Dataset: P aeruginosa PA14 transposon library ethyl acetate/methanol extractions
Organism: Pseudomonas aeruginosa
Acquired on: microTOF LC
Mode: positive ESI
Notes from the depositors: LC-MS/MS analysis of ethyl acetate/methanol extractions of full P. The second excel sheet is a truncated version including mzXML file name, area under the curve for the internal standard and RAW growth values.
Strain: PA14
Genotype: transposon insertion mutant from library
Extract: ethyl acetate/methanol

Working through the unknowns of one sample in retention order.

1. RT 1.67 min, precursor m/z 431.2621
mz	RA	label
217.1167	100
188.0739	92
146.0618	48	C9H8NO+
187.1450	21	C9H19N2O2+
70.0681	18
144.0860	17
181.1040	16
205.1040	15
132.0841	13
119.0679	12
191.0672	12
86.1039	10
306.1851	10
107.0826	10	C3H11N2O2+
165.0997	10
156.0626	10
189.0719	10
245.1241	10	C9H17N4O4+ loss of C9H18N2O2
147.1033	9	C7H15O3+
153.0595	9
159.8032	9
169.1401	9
118.0616	9	C3H8N3O2+
168.0694	8
152.1100	8
207.0620	8
237.0978	8	C10H13N4O3+ loss of C8H22N2O3
275.1395	8	C15H19N2O3+ loss of C3H16N4O3
296.1310	8
301.1647	7
239.0943	7
157.0995	7	C12H13+
174.0883	7	C6H12N3O3+
142.1278	7
187.0668	7
204.0647	7	C11H10NO3+
Interpretation: Ion formula probably C18H35N6O6+. Another ion of the same compound would help confirm this.

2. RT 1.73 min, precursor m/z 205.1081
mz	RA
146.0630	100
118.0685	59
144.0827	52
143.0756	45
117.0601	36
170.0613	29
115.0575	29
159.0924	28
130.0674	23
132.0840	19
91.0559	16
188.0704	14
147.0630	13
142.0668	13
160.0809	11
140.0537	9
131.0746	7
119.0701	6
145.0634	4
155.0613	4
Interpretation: Reads as calcium adduct ion (CaC6H19N3O2+).

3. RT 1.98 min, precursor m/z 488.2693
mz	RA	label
229.1587	100	C16H21O+
244.1335	56	C15H18NO2+
341.1813	50	C15H25N4O5+ loss of C6H13NO3
217.1371	45
182.0488	27
245.1317	27
120.0835	20
183.1571	16
147.0788	15
171.0789	12
263.0724	10
197.1346	9	C15H17+
129.0684	9	C10H9+
227.1106	9	C8H19O7+
230.1505	9	C10H20N3O3+
324.1547	8
247.1410	7	C9H19N4O4+
241.0897	7	C8H17O8+
199.0733	7
164.0406	6
387.1735	6	C17H27N2O8+ loss of C4H11N3
342.1808	6
132.1063	6
312.1927	6
240.1019	5	C15H14NO2+
246.0466	5	C6H8N5O6+
259.1042	5	C9H15N4O5+
102.0546	5	C4H8NO2+
218.1432	5
258.1082	5	C10H16N3O5+
292.1311	5
189.0903	5	C12H13O2+
207.0532	5
427.2257	5
177.0783	4
336.1853	4	C12H26N5O6+ loss of C9H12O2
Interpretation: Ion formula probably C21H38N5O8+. This spectrum alone may not be enough to confirm it.

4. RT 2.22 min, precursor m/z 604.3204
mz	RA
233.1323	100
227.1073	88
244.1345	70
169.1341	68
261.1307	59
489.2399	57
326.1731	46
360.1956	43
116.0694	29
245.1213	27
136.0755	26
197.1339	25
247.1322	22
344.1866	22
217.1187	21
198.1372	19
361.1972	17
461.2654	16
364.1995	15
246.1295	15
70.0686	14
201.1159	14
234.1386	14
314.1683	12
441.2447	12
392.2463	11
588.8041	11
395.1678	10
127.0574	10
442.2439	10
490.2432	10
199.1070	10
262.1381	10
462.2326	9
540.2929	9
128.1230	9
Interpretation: Ion formula probably C29H43N6O8+. What was isolated is the M+1 isotope of that ion.

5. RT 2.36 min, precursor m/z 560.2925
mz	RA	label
245.1191	100	C15H17O3+
169.1009	25	C13H13+
141.1055	12
246.1214	9
217.1363	7
120.0841	6
316.1689	5	C10H26N3O8+
392.1825	5
298.1580	5
Interpretation: C24H42N5O10+; most likely C24H41N5O10 as [M+H]+. No structure assigned. This scan alone may not settle the call.
Chance of each structure for C24H41N5O10 [M+H]+: CCC(C)C(NC(=O)C(CCC(=O)O)NC(=O)C(N)C(C)O)C(=O)N1CCCC1C(=O)NC(C(=O)O)C(C)O (in silico), p=0.09; CC(C)CC(NC(=O)C(CCC(=O)O)NC(=O)C(N)C(C)O)C(=O)N1CCCC1C(=O)NC(C(=O)O)C(C)O (in silico), p=0.05; something else, p=0.86

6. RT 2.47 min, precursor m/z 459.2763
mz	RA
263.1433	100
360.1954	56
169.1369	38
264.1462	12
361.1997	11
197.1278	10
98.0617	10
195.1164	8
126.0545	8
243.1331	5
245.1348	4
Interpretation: Ion formula probably C27H39O6+. This spectrum alone may not be enough to confirm it. Much of the strong signal is not assigned to this ion.

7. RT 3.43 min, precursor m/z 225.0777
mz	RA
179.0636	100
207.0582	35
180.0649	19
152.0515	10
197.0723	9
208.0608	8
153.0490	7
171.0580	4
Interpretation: Ion formula probably C12H9N4O+. Much of the strong signal is not assigned to this ion.

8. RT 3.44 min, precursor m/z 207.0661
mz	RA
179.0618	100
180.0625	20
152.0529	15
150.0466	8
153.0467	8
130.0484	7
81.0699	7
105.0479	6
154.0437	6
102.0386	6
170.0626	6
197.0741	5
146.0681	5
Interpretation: Reads as calcium adduct ion (CaC6H14N3ONa+). This scan alone may not settle the call.
